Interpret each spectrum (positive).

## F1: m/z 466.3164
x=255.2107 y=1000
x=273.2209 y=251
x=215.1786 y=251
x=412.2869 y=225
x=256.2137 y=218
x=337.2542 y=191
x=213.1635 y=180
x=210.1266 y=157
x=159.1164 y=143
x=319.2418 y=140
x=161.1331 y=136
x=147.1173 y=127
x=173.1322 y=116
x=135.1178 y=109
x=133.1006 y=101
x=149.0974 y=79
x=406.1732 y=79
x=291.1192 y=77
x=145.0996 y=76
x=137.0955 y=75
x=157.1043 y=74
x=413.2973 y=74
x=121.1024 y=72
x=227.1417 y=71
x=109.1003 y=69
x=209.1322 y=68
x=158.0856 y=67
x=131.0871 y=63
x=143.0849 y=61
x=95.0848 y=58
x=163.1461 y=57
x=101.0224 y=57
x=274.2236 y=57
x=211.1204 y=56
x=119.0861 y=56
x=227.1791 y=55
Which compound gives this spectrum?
Ion formula probably C26H44NO6+. This ion alone may not settle the call. Estimated probability 0.81. Retention time: 4.7 min.
Assigned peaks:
- 95.0848 C7H11+
- 101.0224 C4H5O3+
- 109.1003 C8H13+
- 119.0861 C9H11+
- 133.1006 C10H13+
- 137.0955 C9H13O+
- 143.0849 C11H11+
- 147.1173 C11H15+
- 159.1164 C12H15+
- 161.1331 C12H17+
- 173.1322 C13H17+
- 209.1322 C16H17+
- 213.1635 C16H21+
- 215.1786 C16H23+
- 227.1791 C17H23+
- 255.2107 C19H27+
- 273.2209 C19H29O+
- 319.2418 C24H31+

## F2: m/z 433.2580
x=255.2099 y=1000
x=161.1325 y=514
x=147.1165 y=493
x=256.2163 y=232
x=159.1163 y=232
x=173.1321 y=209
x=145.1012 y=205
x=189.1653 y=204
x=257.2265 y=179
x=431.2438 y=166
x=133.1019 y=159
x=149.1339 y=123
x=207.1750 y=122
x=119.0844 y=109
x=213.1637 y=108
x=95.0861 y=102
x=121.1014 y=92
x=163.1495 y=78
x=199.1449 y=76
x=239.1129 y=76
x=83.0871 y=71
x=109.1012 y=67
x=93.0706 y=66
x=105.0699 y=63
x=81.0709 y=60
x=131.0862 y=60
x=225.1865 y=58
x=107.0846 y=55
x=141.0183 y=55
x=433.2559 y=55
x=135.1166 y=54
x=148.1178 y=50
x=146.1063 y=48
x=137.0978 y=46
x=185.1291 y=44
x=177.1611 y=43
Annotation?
Ion formula probably C25H37O6+. This spectrum alone may not be enough to confirm it. Estimated probability 0.53. Retention time: 4.7 min.
Possible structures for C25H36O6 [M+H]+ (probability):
- 12% Oleandrigenin, CC(=O)OC1CC2(O)C3CCC4CC(O)CCC4(C)C3CCC2(C)C1C1=CC(=O)OC1
- 88% not listed
Assigned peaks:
- 81.0709 C6H9+
- 93.0706 C7H9+
- 95.0861 C7H11+
- 105.0699 C8H9+
- 107.0846 C8H11+
- 109.1012 C8H13+
- 121.1014 C9H13+
- 131.0862 C10H11+
- 133.1019 C10H13+
- 135.1166 C10H15+
- 141.0183 C6H5O4+
- 145.1012 C11H13+
- 147.1165 C11H15+
- 159.1163 C12H15+
- 161.1325 C12H17+
- 173.1321 C13H17+
- 207.1750 C14H23O+
- 213.1637 C16H21+
- 255.2099 C19H27+
- 257.2265 C19H29+
- 433.2559 precursor

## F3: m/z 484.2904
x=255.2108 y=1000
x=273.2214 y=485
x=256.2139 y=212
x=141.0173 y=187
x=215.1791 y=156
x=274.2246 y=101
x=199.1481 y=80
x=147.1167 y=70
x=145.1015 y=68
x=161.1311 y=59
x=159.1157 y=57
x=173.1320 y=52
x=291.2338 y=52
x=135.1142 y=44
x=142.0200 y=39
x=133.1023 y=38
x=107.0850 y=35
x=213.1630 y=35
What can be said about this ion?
Likely Androsterone glucuronide, CC12CCC3C(CCC4CC(OC5OC(C(=O)O)C(O)C(O)C5O)CCC43C)C1CCC2=O or a close isomer (C25H38O8, [M+NH4]+). Likely class: Steroids and steroid derivatives. Estimated probability 0.74. Retention time: 4.7 min.
Possible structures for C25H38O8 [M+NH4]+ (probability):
- 74% Androsterone glucuronide, CC12CCC3C(CCC4CC(OC5OC(C(=O)O)C(O)C(O)C5O)CCC43C)C1CCC2=O
- 5% 5alpha-dihydrotestosterone 17-O-(beta-glucuronate), CC12CCC(=O)CC1CCC1C2CCC2(C)C(OC3OC(C(=O)O)C(O)C(O)C3O)CCC12
- 21% not listed
Assigned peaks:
- 141.0173 C6H5O4+
- 145.1015 C11H13+
- 147.1167 C11H15+
- 173.1320 C13H17+
- 199.1481 C15H19+
- 215.1791 C16H23+
- 255.2108 C19H27+
- 273.2214 C19H29O+

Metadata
Organism or sample type: Homo sapiens
Mass spectrometer: maXis
Study design: Human urine from 10 individuals was aliquoted in biological triplicates and stored under five different conditions. The study compares how storage method affects the urine metabolome.
Treatment: storage in freezer for 3 months
Material: urine
Project: Urine Storage Study 5.16.22
